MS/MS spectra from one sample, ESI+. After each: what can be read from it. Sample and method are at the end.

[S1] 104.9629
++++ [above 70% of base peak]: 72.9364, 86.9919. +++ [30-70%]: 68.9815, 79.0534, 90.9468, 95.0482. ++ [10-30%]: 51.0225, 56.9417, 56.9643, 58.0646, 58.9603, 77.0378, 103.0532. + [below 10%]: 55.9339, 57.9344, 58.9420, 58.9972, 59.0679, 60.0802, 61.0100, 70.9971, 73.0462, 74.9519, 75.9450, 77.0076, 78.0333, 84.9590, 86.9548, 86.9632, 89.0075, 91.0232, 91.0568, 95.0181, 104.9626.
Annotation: Reads as inorganic or metal-containing ion. A better scan would help confirm this. (p = 0.78). RT = 4.0 min

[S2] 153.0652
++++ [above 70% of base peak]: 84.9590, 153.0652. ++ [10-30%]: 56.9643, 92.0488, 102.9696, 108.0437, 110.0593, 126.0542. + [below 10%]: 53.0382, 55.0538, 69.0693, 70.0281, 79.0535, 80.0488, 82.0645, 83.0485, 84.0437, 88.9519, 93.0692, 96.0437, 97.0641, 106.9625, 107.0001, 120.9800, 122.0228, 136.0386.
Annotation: Mass differences fit HCN to 126.0542, HNCO to 110.0593, CH3NO to 108.0437. Ion C7H9N2O2+, likely [M+H]+ of C7H8N2O2; structure open. RT = 4.0 min

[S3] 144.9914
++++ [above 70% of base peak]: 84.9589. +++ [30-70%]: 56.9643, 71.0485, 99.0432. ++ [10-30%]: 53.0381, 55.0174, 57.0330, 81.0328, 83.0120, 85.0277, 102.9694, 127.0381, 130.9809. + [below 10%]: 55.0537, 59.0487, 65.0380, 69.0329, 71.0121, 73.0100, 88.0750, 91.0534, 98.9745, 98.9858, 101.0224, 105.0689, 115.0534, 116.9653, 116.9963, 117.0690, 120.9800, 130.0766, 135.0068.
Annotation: Low-mass fragments fit 83.0120 C4H3O2+, 71.0121 C3H3O2+. No confident formula. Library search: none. RT = 4.0 min

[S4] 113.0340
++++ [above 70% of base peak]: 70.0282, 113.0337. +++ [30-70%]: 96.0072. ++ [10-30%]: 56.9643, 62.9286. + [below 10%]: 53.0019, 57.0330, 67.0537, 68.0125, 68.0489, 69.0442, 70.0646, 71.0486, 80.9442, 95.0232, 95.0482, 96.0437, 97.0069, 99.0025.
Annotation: Mass differences fit NH3 to 96.0072, HNCO to 70.0282. [M+H]+ of C4H4N2O2; best candidate, uncertain: Uracil, O=c1cc[nH]c(=O)[nH]1. Likely class: Diazines. (p = 0.61). RT = 4.1 min.
Possible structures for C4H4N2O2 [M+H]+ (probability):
Uracil, O=c1cc[nH]c(=O)[nH]1 (61%)
other (39%)

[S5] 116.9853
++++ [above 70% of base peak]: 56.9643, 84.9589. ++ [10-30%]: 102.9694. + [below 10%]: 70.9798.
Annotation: Reads as inorganic or metal-containing ion. (p = 0.80). RT = 4.1 min

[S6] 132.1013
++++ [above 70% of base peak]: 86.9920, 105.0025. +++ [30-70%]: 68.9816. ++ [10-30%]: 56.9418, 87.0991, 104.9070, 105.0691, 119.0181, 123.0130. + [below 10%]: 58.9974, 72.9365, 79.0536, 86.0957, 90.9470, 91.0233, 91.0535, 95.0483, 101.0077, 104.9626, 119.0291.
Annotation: The ion is C6H14NO2+. A better scan would help confirm this. Much of the strong signal is not assigned to this ion. RT = 4.1 min

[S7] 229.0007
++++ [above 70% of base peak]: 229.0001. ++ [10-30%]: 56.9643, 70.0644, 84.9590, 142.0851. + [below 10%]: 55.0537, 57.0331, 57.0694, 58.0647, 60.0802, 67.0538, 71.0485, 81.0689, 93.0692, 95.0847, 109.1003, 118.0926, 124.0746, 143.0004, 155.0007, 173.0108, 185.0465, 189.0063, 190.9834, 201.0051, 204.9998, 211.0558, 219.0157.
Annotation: Mass differences fit CO to 201.0051, C2H2O3 to 155.0007, C3H2O3 to 143.0004. Low-mass fragments fit 71.0485 C4H7O+, 57.0331 C3H5O+. No confident formula. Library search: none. RT = 4.0 min

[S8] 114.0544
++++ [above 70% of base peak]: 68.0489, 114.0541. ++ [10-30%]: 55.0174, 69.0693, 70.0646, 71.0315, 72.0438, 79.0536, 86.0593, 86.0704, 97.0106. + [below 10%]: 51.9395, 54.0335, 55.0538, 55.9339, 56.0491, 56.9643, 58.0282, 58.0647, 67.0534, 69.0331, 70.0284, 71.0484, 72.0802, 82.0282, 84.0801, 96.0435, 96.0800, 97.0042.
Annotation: Mass differences fit CO to 86.0593, C2H2O to 72.0438, CO2 to 70.0646, CH2O2 to 68.0489. Ion C5H8NO2+, likely [M+H]+ of C5H7NO2; structure open. (p = 0.87). RT = 4.0 min

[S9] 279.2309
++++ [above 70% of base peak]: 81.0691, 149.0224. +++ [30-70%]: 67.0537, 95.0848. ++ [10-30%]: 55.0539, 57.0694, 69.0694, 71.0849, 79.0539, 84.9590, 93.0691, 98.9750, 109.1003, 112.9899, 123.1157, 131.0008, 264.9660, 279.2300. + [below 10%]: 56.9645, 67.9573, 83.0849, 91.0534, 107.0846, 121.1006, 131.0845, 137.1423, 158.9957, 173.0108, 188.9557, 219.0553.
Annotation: The ion is C18H31O2+. Likely class: Fatty Acyls. (p = 1.00). RT = 4.0 min

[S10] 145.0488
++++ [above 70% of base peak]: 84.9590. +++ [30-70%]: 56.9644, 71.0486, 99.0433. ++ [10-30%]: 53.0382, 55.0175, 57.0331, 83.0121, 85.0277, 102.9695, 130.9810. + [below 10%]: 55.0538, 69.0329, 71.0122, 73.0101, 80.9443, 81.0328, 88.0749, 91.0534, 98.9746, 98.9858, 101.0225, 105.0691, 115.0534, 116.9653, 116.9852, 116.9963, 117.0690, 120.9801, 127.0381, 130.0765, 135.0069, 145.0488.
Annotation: Mass differences fit CH2O2 to 99.0433, C2H4O2 to 85.0277, C2H2O3 to 71.0486. The ion is C6H9O4+. Much of the strong signal is not assigned to this ion. RT = 4.1 min

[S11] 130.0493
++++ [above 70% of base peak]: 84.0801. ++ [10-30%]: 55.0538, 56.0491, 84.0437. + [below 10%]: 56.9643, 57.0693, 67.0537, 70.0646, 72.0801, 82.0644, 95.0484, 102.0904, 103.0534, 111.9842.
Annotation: Mass differences fit CH2O2 to 84.0437, C2H2O3 to 56.0491. Ion C5H8NO3+, likely [M+H]+ of C5H7NO3; structure open. Much of the strong signal is not assigned to this ion. RT = 4.0 min

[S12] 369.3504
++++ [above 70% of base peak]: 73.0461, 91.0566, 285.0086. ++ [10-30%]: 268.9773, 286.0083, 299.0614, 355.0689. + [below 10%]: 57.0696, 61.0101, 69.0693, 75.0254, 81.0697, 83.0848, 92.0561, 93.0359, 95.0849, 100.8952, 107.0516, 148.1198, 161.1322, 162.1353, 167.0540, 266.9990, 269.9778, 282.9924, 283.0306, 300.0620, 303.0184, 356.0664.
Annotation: Reads as siloxane background ion. (p = 0.95). RT = 4.0 min

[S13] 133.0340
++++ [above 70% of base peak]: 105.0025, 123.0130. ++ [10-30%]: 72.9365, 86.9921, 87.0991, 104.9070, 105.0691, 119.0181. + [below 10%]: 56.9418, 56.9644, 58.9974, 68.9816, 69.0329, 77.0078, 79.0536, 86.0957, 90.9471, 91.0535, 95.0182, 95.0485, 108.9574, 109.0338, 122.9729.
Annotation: Likely magnesium adduct ion: MgC3H9O4+. (p = 0.97). RT = 4.1 min

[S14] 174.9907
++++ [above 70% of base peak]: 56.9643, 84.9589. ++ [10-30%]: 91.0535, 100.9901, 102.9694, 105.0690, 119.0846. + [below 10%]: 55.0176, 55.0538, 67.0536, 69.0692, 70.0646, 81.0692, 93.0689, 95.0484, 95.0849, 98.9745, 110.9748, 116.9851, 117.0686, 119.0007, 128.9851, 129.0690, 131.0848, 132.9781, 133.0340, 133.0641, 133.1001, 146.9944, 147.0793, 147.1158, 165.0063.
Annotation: Mass differences fit C2H2O3 to 100.9901. No confident formula. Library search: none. RT = 4.0 min

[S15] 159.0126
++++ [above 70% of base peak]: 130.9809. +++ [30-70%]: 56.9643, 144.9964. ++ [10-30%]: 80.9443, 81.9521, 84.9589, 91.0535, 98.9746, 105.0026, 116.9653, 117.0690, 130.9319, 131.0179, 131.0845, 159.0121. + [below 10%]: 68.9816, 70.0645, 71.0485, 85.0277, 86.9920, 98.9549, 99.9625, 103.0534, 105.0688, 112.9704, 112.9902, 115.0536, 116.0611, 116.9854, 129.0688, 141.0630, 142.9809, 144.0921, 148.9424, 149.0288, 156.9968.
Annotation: Mass differences fit CO to 131.0179, C2H4 to 130.9809, C3H6 to 116.9653. No confident formula. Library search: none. RT = 4.0 min

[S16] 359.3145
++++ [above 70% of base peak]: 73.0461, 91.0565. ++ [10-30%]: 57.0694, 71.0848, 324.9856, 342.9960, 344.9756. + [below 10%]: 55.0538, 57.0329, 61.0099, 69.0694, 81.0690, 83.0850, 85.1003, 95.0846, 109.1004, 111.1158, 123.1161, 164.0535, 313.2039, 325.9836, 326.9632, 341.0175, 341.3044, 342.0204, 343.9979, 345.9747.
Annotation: The ion is C21H43O4+. Much of the strong signal is not assigned to this ion. RT = 4.0 min

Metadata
Organism: Homo sapiens
MS platform: Orbitrap Fusion Lumos
Preparation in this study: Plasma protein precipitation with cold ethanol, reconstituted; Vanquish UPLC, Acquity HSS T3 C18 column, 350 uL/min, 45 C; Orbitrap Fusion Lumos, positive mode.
Extract: cold ethanol protein precipitation
Group: suite 2 material B
Method: C18 HSS T3, positive mode
Material: plasma (NIST RM 8231 suite)
Project: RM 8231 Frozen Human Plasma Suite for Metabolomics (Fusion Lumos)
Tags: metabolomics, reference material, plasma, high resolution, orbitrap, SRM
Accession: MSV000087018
